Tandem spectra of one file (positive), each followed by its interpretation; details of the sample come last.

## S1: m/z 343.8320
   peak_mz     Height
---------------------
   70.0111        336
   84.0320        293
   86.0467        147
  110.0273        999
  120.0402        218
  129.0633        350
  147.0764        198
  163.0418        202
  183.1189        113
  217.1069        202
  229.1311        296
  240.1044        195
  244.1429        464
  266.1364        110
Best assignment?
No annotation. It comes off at 169 s.

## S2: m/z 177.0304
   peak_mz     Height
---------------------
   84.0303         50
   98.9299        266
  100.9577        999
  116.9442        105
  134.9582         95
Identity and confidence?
Likely inorganic or metal-containing ion. (p = 0.65). It comes off at 15 s.

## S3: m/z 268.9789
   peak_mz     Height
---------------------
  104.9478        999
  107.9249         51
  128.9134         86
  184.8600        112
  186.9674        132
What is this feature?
Likely inorganic or metal-containing ion. A better scan would help confirm this. (p = 0.59). It comes off at 439 s.

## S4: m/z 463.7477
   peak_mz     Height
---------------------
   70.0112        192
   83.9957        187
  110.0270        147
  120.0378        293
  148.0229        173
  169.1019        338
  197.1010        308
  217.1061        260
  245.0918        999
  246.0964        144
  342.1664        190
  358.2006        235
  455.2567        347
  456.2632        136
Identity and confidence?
No confident match or formula. It comes off at 191 s.

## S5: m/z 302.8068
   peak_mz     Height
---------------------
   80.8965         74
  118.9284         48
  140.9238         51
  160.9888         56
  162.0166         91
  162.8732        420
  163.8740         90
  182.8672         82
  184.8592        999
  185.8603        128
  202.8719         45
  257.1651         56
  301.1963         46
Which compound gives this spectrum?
Likely inorganic or metal-containing ion. (p = 0.65). It comes off at 426 s.

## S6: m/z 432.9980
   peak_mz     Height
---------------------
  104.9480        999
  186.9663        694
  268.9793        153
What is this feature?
Likely inorganic or metal-containing ion. (p = 0.80). It comes off at 562 s.

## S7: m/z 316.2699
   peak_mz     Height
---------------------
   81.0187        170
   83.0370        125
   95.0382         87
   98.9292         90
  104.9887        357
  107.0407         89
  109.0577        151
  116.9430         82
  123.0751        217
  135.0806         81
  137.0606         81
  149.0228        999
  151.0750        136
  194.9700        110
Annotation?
Not annotated. It comes off at 269 s.

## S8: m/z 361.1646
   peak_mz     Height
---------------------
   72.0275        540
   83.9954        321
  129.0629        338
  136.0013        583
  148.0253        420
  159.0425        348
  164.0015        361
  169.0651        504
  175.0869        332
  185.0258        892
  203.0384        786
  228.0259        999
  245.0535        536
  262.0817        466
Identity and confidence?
Unassigned. It comes off at 17 s.

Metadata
Sample origin: Bifidobacterium longum subsp. infantis
Acquired on: impact HD
This injection: treatment: no supplement (control); time: 48 h; setting: anaerobic; strain: ATCC 15697; extract: 50% methanol-water; medium: diluted BHI
Title: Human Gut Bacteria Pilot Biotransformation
Keywords: Anaerobic bacteria, human gut microbiome
